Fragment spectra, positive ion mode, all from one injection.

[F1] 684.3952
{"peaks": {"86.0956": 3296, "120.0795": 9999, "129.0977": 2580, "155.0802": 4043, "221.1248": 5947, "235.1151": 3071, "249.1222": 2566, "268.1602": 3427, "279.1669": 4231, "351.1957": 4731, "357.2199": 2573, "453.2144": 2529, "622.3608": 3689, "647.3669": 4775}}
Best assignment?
Small ions: 86.0956 C5H12N+. Formula: undetermined. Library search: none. Observed at 4.6 min.

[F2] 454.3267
{"peaks": {"86.0942": 1263, "104.1061": [5605, "C5H14NO+"], "105.1100": 771, "124.9972": 1909, "181.0255": [737, "C5H10O5P+"], "184.0717": [9999, "C5H15NO4P+"], "185.0752": 463, "240.0982": [1108, "C8H19NO5P+"], "311.2542": [1200, "C19H35O3+"], "452.3072": 1268, "454.3249": [4753, "C22H49NO6P+ (precursor)"]}}
What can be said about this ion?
Probably LPC O-14:0, C22H48NO6P, as [M+H]+. Observed at 6.6 min.

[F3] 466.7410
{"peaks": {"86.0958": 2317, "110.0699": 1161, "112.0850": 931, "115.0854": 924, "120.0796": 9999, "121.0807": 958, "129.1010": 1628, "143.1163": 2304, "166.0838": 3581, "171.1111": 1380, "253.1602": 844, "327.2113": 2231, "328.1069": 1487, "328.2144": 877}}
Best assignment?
Small ions: 115.0854 C5H11N2O+, 86.0958 C5H12N+. Formula: undetermined. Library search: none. Observed at 4.0 min.

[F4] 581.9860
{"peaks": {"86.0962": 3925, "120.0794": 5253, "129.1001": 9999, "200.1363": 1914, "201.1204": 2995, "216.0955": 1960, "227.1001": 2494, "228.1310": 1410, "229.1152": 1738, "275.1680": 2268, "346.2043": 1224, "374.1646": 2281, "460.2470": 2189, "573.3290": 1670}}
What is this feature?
Small ions: 86.0962 C5H12N+. Formula: undetermined. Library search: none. Observed at 4.2 min.

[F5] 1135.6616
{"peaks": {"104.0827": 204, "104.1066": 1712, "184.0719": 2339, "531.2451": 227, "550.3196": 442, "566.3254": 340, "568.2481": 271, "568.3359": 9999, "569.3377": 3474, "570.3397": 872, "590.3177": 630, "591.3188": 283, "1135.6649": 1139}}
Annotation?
Ion formula C60H101N2O14P2+; adduct and structure open. Much of the strong signal is not assigned to this ion. Observed at 6.9 min.

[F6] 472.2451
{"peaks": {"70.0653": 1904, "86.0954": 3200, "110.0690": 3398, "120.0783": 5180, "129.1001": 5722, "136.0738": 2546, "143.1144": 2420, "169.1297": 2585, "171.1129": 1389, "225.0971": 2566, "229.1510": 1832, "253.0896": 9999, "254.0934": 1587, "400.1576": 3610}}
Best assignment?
Small ions: 86.0954 C5H12N+, 70.0653 C4H8N+. Formula: undetermined. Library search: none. Observed at 4.3 min.

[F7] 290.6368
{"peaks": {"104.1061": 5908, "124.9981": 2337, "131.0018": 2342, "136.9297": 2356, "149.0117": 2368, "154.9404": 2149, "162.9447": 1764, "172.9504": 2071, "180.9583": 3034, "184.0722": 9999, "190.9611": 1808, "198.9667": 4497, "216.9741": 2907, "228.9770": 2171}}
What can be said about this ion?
Formula: undetermined. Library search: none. Observed at 6.6 min.

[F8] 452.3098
{"peaks": {"86.0960": [1733, "C5H12N+"], "104.1063": [7861, "C5H14NO+"], "124.9979": [3503, "C2H6O4P+"], "184.0716": [9999, "C5H15NO4P+"], "185.0721": 648, "262.1885": 424, "452.3101": [4792, "C22H47NO6P+ (precursor)"]}}
Best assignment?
Tentatively the lipid LPC O-14:1 (C22H46NO6P, [M+H]+). Observed at 6.3 min.

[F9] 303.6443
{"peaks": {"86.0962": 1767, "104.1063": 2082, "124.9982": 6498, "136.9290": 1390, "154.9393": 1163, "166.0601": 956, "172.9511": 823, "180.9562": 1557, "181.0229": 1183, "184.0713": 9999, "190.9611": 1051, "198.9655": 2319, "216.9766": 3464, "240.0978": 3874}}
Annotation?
Small ions: 86.0962 C5H12N+. Formula: undetermined. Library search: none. Observed at 6.8 min.

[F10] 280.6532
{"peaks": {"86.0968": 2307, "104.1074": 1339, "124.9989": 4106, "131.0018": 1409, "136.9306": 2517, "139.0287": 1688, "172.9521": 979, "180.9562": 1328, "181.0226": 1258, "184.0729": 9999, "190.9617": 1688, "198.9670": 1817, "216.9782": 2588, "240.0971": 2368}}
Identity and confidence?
Reads as inorganic or metal-containing ion. A better scan would help confirm this. Observed at 7.1 min.

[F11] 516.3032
{"peaks": {"86.0966": [528, "C5H12N+"], "104.1067": [1754, "C5H14NO+"], "124.9982": 396, "184.0719": [9999, "C5H15NO4P+"], "185.0749": 637, "498.2932": [451, "C26H45NO6P+ (H2O lost)"], "516.3064": [2502, "C26H47NO7P+ (precursor)"]}}
What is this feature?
Ion C26H47NO7P+, likely [M+H]+ of C26H46NO7P; structure open. Class: Glycerophospholipids. A better scan would help confirm this. Observed at 6.3 min.

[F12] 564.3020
{"peaks": {"86.0962": [605, "C5H12N+"], "104.1061": [3579, "C5H14NO+"], "146.9800": [1553, "C2H5NaO4P+"], "184.0716": 739, "341.1786": 640, "359.2528": 492, "381.2354": 320, "461.1992": 294, "477.1647": 387, "505.2274": [9999, "C25H39NaO7P+ (C3H9N lost)"], "506.2311": 2881, "507.2310": 405, "524.3094": 646, "564.3008": 1349}}
What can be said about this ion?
Probably LPC 20:5, C28H48NO7P, as [M+Na]+. Observed at 6.6 min.

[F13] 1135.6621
{"peaks": {"104.1045": 819, "124.9986": 279, "184.0717": [9999, "C5H15NO4P+"], "185.0757": 285, "531.2441": 790, "566.3242": 261, "568.3364": 6093, "569.3377": 1726, "570.3367": 386, "590.3178": 1561, "591.3113": 319, "607.3458": 396, "1070.5375": 213, "1135.6696": [627, "C60H101N2O14P2+ (precursor)"]}}
What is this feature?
Tentative composition C60H101N2O14P2+. Observed at 6.8 min.

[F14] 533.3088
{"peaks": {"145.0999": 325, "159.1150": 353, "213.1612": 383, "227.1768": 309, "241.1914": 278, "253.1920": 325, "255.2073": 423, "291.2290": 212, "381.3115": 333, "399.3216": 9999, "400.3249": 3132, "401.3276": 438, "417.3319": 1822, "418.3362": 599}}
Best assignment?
Ion formula C27H49O8S+; adduct and structure open. Much of the strong signal is not assigned to this ion. Observed at 5.4 min.

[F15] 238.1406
{"peaks": {"109.0627": [1363, "C7H9O+"], "109.0980": 264, "121.0885": 381, "136.1108": [1904, "C9H14N+"], "137.0946": [618, "C9H13O+"], "148.0735": [1470, "C9H10NO+ (C4H10O2 lost)"], "150.1246": 525, "178.1200": [9999, "C11H16NO+ (C2H4O2 lost)"], "179.1223": 892, "238.1407": [1113, "C13H20NO3+ (precursor)"]}}
Best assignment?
Tentative composition C13H20NO3+. A better scan would help confirm this. Observed at 5.5 min.

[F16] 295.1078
{"peaks": {"85.0107": [2186, "C4H5S+"], "86.0956": 370, "102.0360": [3015, "C4H8NS+"], "103.0386": 526, "103.0536": [695, "C8H7+"], "120.0794": 9999, "121.0824": 1087, "146.0951": [1992, "C10H12N+"], "166.0822": 1667, "167.0837": 331, "192.0982": 1440, "193.1034": 370, "206.0618": [1349, "C11H12NOS+ (C3H7NO2 lost)"], "295.1108": [434, "C14H19N2O3S+ (precursor)"]}}
Which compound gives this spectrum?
Ion C14H19N2O3S+, likely [M+H]+ of C14H18N2O3S; structure open. Class: Carboxylic acids and derivatives. Observed at 3.9 min.
Structure candidates for C14H18N2O3S [M+H]+, most likely first: CC1NC(C(=O)NC(Cc2ccccc2)C(=O)O)CS1, p=0.20; none of these, p=0.80

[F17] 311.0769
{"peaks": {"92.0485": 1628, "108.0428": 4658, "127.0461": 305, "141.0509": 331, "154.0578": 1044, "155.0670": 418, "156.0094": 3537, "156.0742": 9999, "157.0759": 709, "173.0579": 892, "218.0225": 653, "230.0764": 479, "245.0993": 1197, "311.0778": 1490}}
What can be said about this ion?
[M+H]+ of C12H14N4O4S, probably Sulfadimethoxine, COc1cc(NS(=O)(=O)c2ccc(N)cc2)nc(OC)n1. Much of the strong signal is not assigned to this ion. Observed at 4.4 min.

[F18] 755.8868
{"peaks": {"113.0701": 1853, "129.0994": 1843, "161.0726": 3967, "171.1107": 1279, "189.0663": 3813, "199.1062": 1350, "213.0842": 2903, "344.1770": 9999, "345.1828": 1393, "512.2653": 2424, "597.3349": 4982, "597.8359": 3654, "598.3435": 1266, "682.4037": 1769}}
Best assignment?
Formula: undetermined. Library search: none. Observed at 4.3 min.

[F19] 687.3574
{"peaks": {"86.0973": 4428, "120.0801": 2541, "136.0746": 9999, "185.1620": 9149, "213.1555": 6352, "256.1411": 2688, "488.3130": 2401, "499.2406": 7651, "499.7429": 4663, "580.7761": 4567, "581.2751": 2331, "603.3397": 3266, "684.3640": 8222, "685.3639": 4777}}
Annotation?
Small ions: 86.0973 C5H12N+. Formula: undetermined. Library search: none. Observed at 4.5 min.

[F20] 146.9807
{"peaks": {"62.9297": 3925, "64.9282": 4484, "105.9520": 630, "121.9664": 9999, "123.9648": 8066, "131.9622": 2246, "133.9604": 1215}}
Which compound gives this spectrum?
Reads as inorganic or metal-containing ion. Observed at 10.4 min.

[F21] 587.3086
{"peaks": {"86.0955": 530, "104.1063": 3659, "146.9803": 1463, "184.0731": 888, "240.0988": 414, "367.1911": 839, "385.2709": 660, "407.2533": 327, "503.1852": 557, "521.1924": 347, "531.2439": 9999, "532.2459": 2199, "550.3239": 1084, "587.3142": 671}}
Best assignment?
Precursor loses C4H8 to 531.2439. Small ions: 104.1063 C5H14NO+, 86.0955 C5H12N+. Formula: undetermined. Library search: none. Observed at 6.9 min.

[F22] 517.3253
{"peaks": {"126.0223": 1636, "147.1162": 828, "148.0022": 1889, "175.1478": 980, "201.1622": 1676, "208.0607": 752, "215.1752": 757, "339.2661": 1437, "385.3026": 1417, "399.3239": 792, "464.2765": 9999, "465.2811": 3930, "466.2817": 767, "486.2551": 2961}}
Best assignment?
Tentative formulas, best first: C29H45N2O6+ (score 0.14, explains 89%). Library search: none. Observed at 5.4 min.

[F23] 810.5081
{"peaks": {"105.0692": [671, "C8H9+"], "119.0865": [615, "C9H11+"], "131.0867": [537, "C10H11+"], "133.0993": [553, "C10H13+"], "145.1013": [961, "C11H13+"], "184.0743": 5502, "201.1627": [686, "C15H21+"], "328.2649": [713, "C22H34NO+"], "354.2812": [733, "C24H36NO+"], "385.2728": 2715, "386.2810": 651, "669.4901": [9999, "C45H65O4+"], "670.4933": [5629, "C41H69NO4P+"], "671.4926": 1620}}
What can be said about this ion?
Ion formula C47H73NO8P+; adduct and structure open. Class: Glycerophospholipids. A better scan would help confirm this. Observed at 9.8 min.

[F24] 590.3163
{"peaks": {"86.0964": [846, "C5H12N+"], "146.9802": [9999, "C2H5NaO4P+"], "164.9917": [1067, "C2H7NaO5P+"], "184.0719": 1060, "240.0992": 1083, "367.1898": 568, "385.2694": 4575, "386.2737": 1771, "407.2517": 3628, "408.2561": 1297, "503.1797": 595, "531.2436": [9320, "C27H41NaO7P+ (C3H9N lost)"], "532.2479": 2751, "590.3163": [2751, "C30H50NNaO7P+ (precursor)"]}}
Best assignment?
Tentatively the lipid LPC 22:6 (C30H50NO7P, [M+Na]+). Observed at 6.8 min.

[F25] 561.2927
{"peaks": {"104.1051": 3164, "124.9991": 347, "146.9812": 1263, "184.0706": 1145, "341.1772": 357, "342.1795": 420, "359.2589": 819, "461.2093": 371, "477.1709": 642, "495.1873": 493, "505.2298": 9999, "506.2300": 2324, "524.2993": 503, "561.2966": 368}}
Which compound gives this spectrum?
Precursor loses C4H8 to 505.2298. Small ions: 104.1051 C5H14NO+. Formula: undetermined. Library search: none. Observed at 6.6 min.

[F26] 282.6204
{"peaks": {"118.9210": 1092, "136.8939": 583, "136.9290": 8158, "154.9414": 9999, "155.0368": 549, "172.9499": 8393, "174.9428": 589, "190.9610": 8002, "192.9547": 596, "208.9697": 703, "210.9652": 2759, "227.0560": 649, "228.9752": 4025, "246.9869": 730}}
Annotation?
Reads as inorganic or metal-containing ion. Observed at 6.8 min.

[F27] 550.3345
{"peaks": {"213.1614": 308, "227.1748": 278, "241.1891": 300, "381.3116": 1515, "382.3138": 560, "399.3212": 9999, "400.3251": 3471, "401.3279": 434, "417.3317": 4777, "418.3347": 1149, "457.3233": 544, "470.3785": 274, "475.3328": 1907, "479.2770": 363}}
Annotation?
Ion formula C27H52NO8S+; adduct and structure open. Observed at 5.5 min.

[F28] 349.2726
{"peaks": {"107.0804": 242, "109.0666": 530, "119.0843": 223, "123.0809": [933, "C8H11O+"], "135.0810": 202, "179.1423": [9999, "C12H19O+"], "180.1470": 1644, "193.1562": 251, "293.2107": [575, "C18H29O3+ (C4H8 lost)"], "332.2729": 238, "349.2723": [2279, "C22H37O3+ (precursor)"]}}
What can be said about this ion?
Tentatively 12,15-Epoxy-13,14-dimethyleicosa-10,12,14-trienoic acid, CCCCCc1oc(C=CCCCCCCCCC(=O)O)c(C)c1C or a related isomer (C22H36O3, [M+H]+). Observed at 7.7 min.
Structure candidates for C22H36O3 [M+H]+, most likely first: 12,15-Epoxy-13,14-dimethyleicosa-10,12,14-trienoic acid, CCCCCc1oc(C=CCCCCCCCCC(=O)O)c(C)c1C, p=0.36; 10-(4-octylfuran-3-yl)dec-8-enoic acid, CCCCCCCCc1cocc1CC=CCCCCCCC(=O)O, p=0.04; none of these, p=0.60

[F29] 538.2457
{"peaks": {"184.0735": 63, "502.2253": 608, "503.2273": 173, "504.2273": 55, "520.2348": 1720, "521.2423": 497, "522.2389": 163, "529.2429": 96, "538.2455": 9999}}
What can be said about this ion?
Precursor loses H2O to 520.2348, 2 H2O to 502.2253. Tentative formulas, best first: C30H36NO8+ (score 0.55, explains 79%). The first would be C30H35NO8 as [M+H]+. If C30H36NO8+: assigned ions: 520.2348 C30H34NO7+, 502.2253 C30H32NO6+. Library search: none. Observed at 5.3 min.

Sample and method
Source given for the study: food metagenome
Acquired on: maXis
Sample metadata: material: food and beverage; method: C18 RP-UHPLC, Bruker maXis Impact Q-TOF, positive mode LC-MS/MS; extract: ethanol
Title: Global Foodomics dataset 3500
Keywords: food
MassIVE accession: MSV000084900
